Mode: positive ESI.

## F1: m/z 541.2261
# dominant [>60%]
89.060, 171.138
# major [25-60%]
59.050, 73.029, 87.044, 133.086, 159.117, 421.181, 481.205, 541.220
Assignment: Neutral losses: C2H4O2 to 481.205. Low-mass fragments fit 171.138 C10H19O2+, 159.117 C12H15+, 89.060 C4H9O2+, 87.044 C4H7O2+, 73.029 C3H5O2+, 59.050 C3H7O+. Commonly read as 89.060 (polyethylene glycol unit), though other structures fit. Ranked ion formulas (unconfirmed): C24H38NaO12+ (score 0.15, explains 92%). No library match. Retention 286 s.

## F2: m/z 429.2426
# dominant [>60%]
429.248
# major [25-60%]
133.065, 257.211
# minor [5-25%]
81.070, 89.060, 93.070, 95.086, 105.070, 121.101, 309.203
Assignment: Low-mass fragments fit 121.101 C9H13+, 105.070 C8H9+, 95.086 C7H11+, 93.070 C7H9+, 89.060 C4H9O2+, 81.070 C6H9+. Commonly read as 89.060 (polyethylene glycol unit), though other structures fit. Formula: undetermined. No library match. Retention 286 s.

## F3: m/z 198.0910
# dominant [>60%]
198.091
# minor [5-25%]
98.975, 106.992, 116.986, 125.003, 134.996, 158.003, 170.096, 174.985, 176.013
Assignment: Probably not a sample metabolite as such: calcium adduct ion, CaC7H16N3O+. (p = 0.51). Retention 287 s.

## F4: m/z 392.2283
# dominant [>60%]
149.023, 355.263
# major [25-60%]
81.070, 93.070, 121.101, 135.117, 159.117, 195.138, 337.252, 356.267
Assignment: Tentative composition C18H34NO8+. A better scan would help confirm this. (p = 0.84). Retention 287 s.
Fragment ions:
- 81.070: C6H9+
- 93.070: C7H9+
- 121.101: C9H13+
- 135.117: C10H15+
- 149.023: C8H5O3+
- 159.117: C12H15+
- 195.138: C12H19O2+ (C6H15NO6 lost)

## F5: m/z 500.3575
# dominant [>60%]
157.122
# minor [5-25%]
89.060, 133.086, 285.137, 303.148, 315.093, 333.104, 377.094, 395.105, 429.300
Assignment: Ion C27H50NO7+, likely [M+NH4]+ of C27H46O7; structure open. (p = 0.77). Retention 287 s.
Fragment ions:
- 157.122: C9H17O2+
- 429.300: C27H41O4+ (H9NO3 lost)

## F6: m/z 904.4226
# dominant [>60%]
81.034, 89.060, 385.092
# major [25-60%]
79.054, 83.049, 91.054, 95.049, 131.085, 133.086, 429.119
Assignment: Tentative composition C42H66NO20+. (p = 0.68). Retention 287 s.
Fragment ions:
- 79.054: C6H7+
- 81.034: C5H5O+
- 83.049: C5H7O+
- 89.060: C4H9O2+
- 91.054: C7H7+
- 95.049: C6H7O+
- 131.085: C10H11+
- 385.092: C20H17O8+
- 429.119: C22H21O9+

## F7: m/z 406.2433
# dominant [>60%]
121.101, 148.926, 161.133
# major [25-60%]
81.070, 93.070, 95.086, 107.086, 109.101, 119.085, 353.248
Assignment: Ion C19H36NO8+, likely [M+NH4]+ of C19H32O8; structure open. A better scan would help confirm this. (p = 0.92). Retention 288 s.
Fragment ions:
- 81.070: C6H9+
- 93.070: C7H9+
- 95.086: C7H11+
- 107.086: C8H11+
- 109.101: C8H13+
- 119.085: C9H11+
- 121.101: C9H13+
- 161.133: C12H17+

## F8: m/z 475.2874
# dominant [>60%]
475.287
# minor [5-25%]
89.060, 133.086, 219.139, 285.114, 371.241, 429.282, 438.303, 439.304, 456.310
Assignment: Neutral losses: CH2O2 to 429.282. Low-mass fragments fit 89.060 C4H9O2+. Commonly read as 89.060 (polyethylene glycol unit), though other structures fit. Formula: undetermined. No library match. Retention 288 s.

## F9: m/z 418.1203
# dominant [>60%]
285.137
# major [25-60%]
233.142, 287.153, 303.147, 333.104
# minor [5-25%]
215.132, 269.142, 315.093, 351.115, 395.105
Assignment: Reads as metal adduct ion. (p = 0.57). Retention 288 s.

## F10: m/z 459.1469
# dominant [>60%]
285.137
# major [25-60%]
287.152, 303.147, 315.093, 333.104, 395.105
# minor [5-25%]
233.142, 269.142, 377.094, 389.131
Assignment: Formula: undetermined. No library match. Retention 289 s.

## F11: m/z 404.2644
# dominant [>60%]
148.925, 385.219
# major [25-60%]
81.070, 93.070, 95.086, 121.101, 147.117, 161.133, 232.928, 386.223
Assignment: Tentative composition C20H38NO7+. (p = 0.56). Retention 289 s.
Fragment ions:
- 81.070: C6H9+
- 93.070: C7H9+
- 95.086: C7H11+
- 121.101: C9H13+
- 147.117: C11H15+
- 161.133: C12H17+

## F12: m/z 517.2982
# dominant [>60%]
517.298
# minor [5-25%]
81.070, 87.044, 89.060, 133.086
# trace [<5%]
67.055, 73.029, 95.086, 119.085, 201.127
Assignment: Tentative composition C24H46NaO10+. This ion alone may not settle the call. (p = 0.74). Retention 290 s.
Fragment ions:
- 67.055: C5H7+
- 73.029: C3H5O2+
- 81.070: C6H9+
- 87.044: C4H7O2+
- 89.060: C4H9O2+
- 95.086: C7H11+
- 119.085: C9H11+
- 201.127: C14H17O+
- 517.298: C24H46NaO10+ precursor

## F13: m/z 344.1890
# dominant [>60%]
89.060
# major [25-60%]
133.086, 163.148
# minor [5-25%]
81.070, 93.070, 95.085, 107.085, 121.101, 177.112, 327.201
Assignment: Tentative composition C17H30NO4S+. (p = 0.63). Retention 290 s.
Fragment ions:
- 81.070: C6H9+
- 93.070: C7H9+
- 95.085: C7H11+
- 107.085: C8H11+
- 121.101: C9H13+
- 163.148: C12H19+ (C5H11NO4S lost)

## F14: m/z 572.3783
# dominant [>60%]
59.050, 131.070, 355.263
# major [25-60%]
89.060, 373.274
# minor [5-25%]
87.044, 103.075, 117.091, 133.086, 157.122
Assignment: Ion C30H54NO9+, likely [M+NH4]+ of C30H50O9; structure open. Class: Steroids and steroid derivatives. A better scan would help confirm this. (p = 0.88). Retention 291 s.
Fragment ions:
- 59.050: C3H7O+
- 87.044: C4H7O2+
- 89.060: C4H9O2+
- 103.075: C5H11O2+
- 117.091: C6H13O2+
- 131.070: C6H11O3+
- 157.122: C9H17O2+
Structure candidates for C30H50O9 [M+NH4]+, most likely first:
- CC(CCC(=O)O)C1CCC2C3C(O)CC4CC(OC5OC(C)C(O)C(O)C5O)CCC4(C)C3CC(O)C12C (in silico): 0.10
- CC(CCC(=O)OCC(O)C(O)C(O)C(O)CO)C1CCC2=C3CCC4CC(O)CCC4(C)C3CC(O)C21C: 0.04
- none of these: 0.86

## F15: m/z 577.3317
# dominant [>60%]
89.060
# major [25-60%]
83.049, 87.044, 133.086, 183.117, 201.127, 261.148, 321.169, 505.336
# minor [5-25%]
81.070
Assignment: Tentative composition C30H50NaO9+. (p = 0.51). Retention 291 s.
Fragment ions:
- 81.070: C6H9+
- 83.049: C5H7O+
- 87.044: C4H7O2+
- 89.060: C4H9O2+
- 183.117: C14H15+
- 201.127: C14H17O+
- 261.148: C16H21O3+
- 321.169: C18H25O5+

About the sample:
Species: Homo sapiens
Acquired on: Q Exactive
Study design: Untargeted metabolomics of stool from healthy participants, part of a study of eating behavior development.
Clinical group: healthy
Material: stool
Method: C18 RP-UHPLC, Q Exactive, positive mode
Extract: ethanol-water (9:1)
Title: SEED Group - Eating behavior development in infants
Keywords: Metabolomics
Accession: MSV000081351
